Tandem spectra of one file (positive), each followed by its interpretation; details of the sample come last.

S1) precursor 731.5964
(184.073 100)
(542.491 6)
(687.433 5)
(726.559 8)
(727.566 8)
Best ion formula, uncertain: C41H84N2O6P+. It comes off at 2887 s.
Peaks: 184.073 C5H15NO4P+

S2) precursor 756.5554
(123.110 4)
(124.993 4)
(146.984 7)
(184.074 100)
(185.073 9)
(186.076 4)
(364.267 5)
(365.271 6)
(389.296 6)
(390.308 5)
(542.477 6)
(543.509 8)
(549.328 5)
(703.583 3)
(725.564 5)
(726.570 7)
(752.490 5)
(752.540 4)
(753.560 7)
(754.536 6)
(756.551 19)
Likely formula C42H79NO8P ([M]+, ion C42H79NO8P+). It comes off at 2845 s.
Peaks: 756.551 precursor; 365.271 C22H37O4+; 146.984 C4H4O4P+

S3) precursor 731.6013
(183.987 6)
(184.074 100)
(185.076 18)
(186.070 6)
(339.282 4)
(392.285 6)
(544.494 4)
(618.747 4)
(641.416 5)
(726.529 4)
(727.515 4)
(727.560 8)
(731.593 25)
Best ion formula, uncertain: C41H84N2O6P+. It comes off at 2855 s.

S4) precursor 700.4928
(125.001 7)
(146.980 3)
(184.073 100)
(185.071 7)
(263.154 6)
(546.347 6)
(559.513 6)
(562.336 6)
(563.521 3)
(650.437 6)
Likely formula C38H70NO8P ([M+H]+, ion C38H71NO8P+). This scan alone may not settle the call. It comes off at 2779 s.
Peaks: 559.513 C37H67O3+; 184.073 C5H15NO4P+; 125.001 C2H6O4P+

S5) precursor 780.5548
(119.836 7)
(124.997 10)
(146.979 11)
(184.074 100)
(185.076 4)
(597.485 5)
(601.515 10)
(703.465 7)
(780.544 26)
Likely formula C44H78NO8P ([M+H]+, ion C44H79NO8P+). This scan alone may not settle the call. It comes off at 2742 s.
Peaks: 703.465 C41H68O7P+ (C3H11NO lost)

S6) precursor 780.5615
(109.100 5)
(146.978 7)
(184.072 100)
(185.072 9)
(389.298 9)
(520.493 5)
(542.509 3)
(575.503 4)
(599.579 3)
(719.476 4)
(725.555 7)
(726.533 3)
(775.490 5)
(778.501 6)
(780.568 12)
Likely formula C44H78NO8P ([M+H]+, ion C44H79NO8P+). Likely class: Glycerophospholipids. This scan alone may not settle the call. It comes off at 2809 s.
Peaks: 725.555 C42H78O7P+ (C2HNO lost); 520.493 C37H62N+; 184.072 C5H15NO4P+; 109.100 C8H13+

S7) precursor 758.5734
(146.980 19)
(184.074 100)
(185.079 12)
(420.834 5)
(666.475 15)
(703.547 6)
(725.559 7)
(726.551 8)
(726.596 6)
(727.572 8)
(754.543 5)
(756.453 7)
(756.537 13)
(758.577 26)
Likely formula C42H81NO8P ([M]+, ion C42H81NO8P+). It comes off at 2815 s.
Peaks: 758.577 precursor; 726.551 C41H77NO7P+ (CH4O lost)

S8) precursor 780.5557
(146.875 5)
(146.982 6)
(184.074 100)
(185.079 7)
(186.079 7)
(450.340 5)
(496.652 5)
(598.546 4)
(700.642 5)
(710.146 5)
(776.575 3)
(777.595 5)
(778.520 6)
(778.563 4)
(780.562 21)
Likely formula C44H78NO8P ([M+H]+, ion C44H79NO8P+). Likely class: Glycerophospholipids. It comes off at 2775 s.

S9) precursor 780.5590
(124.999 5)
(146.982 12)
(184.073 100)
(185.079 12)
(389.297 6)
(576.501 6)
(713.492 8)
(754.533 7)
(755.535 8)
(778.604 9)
Likely formula C44H78NO8P ([M+H]+, ion C44H79NO8P+). Likely class: Glycerophospholipids. It comes off at 2744 s.
Peaks: 754.533 C42H77NO8P+ (C2H2 lost); 713.492 C43H70O6P+ (CH9NO2 lost); 576.501 C36H66NO4+; 184.073 C5H15NO4P+; 124.999 C2H6O4P+

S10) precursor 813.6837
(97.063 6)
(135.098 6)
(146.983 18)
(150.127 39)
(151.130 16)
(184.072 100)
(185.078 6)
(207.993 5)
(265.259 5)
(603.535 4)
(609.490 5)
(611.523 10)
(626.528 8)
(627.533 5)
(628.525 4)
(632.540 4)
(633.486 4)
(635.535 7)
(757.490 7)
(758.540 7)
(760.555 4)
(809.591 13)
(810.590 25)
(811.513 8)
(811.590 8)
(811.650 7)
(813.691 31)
Likely the lipid SM 42:2;O2 (C47H93N2O6P, [M+H]+). It comes off at 2910 s.
Peaks: 813.691 precursor; 632.540 C36H75NO5P+; 626.528 C37H73NO4P+; 184.072 C5H15NO4P+; 150.127 C10H16N+; 146.983 C4H4O4P+; 97.063 C6H9O+

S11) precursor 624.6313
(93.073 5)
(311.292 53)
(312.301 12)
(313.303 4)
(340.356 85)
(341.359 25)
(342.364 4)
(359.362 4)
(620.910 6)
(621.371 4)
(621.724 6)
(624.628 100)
[M+H]+ of C40H81NO3; a weak lead is 2-[2-hydroxyethyl(octadecyl)amino]ethyl octadecanoate, CCCCCCCCCCCCCCCCCCN(CCO)CCOC(=O)CCCCCCCCCCCCCCCCC or something close to it. Likely class: Fatty Acyls. It comes off at 2894 s.
Peaks: 624.628 precursor; 340.356 C22H46NO+; 311.292 C20H39O2+
Possible structures for C40H81NO3 [M+H]+ (probability): 2-[2-hydroxyethyl(octadecyl)amino]ethyl octadecanoate, CCCCCCCCCCCCCCCCCCN(CCO)CCOC(=O)CCCCCCCCCCCCCCCCC, p=0.40; other, p=0.60

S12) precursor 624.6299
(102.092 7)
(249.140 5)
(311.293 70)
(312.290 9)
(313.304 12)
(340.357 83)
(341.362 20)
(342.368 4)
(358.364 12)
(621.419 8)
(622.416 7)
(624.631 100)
[M+H]+ of C40H81NO3; a weak lead is 2-[2-hydroxyethyl(octadecyl)amino]ethyl octadecanoate, CCCCCCCCCCCCCCCCCCN(CCO)CCOC(=O)CCCCCCCCCCCCCCCCC or something close to it. Likely class: Fatty Acyls. This scan alone may not settle the call. It comes off at 2926 s.
Peaks: 624.631 precursor; 340.357 C22H46NO+; 312.290 C19H38NO2+; 311.293 C20H39O2+; 102.092 C5H12NO+
Possible structures for C40H81NO3 [M+H]+ (probability): 2-[2-hydroxyethyl(octadecyl)amino]ethyl octadecanoate, CCCCCCCCCCCCCCCCCCN(CCO)CCOC(=O)CCCCCCCCCCCCCCCCC, p=0.65; other, p=0.35

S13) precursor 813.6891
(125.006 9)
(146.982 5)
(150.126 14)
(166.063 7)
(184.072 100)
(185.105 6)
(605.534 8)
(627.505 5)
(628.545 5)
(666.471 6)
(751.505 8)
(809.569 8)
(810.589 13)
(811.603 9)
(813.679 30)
Likely the lipid SM 42:2;O2 (C47H93N2O6P, [M+H]+). It comes off at 2815 s.
Peaks: 813.679 precursor; 627.505 C37H72O5P+; 184.072 C5H15NO4P+; 150.126 C10H16N+

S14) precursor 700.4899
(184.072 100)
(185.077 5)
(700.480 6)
Likely formula C38H70NO8P ([M+H]+, ion C38H71NO8P+). Likely class: Glycerophospholipids. This scan alone may not settle the call. It comes off at 2786 s.
Peaks: 184.072 C5H15NO4P+

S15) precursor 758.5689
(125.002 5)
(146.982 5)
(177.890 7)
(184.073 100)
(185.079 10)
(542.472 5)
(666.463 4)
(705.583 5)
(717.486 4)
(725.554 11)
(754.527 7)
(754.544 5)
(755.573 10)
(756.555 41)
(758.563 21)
Likely formula C42H80NO8P ([M+H]+, ion C42H81NO8P+). It comes off at 2852 s.
Peaks: 758.563 precursor; 184.073 C5H15NO4P+; 146.982 C4H4O4P+; 125.002 C2H6O4P+

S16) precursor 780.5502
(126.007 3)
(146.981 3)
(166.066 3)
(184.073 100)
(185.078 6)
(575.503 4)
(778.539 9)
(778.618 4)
Likely formula C44H78NO8P ([M+H]+, ion C44H79NO8P+). This scan alone may not settle the call. It comes off at 2829 s.
Peaks: 575.503 C37H67O4+; 184.073 C5H15NO4P+

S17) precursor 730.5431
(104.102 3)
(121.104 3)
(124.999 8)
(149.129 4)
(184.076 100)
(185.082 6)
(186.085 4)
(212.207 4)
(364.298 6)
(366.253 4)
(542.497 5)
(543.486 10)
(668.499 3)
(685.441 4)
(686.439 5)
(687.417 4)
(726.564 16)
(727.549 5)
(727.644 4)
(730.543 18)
Likely formula C40H76NO8P ([M+H]+, ion C40H77NO8P+). Likely class: Glycerophospholipids. It comes off at 2923 s.
Peaks: 730.543 precursor; 542.497 C36H64NO2+; 184.076 C12H10NO+; 124.999 C2H6O4P+

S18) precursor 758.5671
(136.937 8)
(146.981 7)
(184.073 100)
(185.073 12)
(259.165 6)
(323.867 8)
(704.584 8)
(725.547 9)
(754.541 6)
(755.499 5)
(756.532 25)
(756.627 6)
Likely formula C42H80NO8P ([M+H]+, ion C42H81NO8P+). This scan alone may not settle the call. It comes off at 2857 s.
Peaks: 184.073 C5H15NO4P+

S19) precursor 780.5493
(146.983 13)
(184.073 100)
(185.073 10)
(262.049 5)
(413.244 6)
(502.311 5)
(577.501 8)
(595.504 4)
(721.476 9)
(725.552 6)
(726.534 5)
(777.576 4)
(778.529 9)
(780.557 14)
Best ion formula, uncertain: C42H80NNaO8P+. Another ion of the same compound would help confirm this. It comes off at 2819 s.
Peaks: 780.557 precursor; 721.476 C39H71NaO8P+ (C3H9N lost)

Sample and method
Organism or sample type: Homo sapiens
MS platform: maXis
Study design: Metabolomics of human cystic fibrosis lung tissue samples analysed by mass spectrometry.
Material: lung tissue
Method: maXis instrument
Clinical group: cystic fibrosis
Study: CysticFibrosis LungTissue
Repository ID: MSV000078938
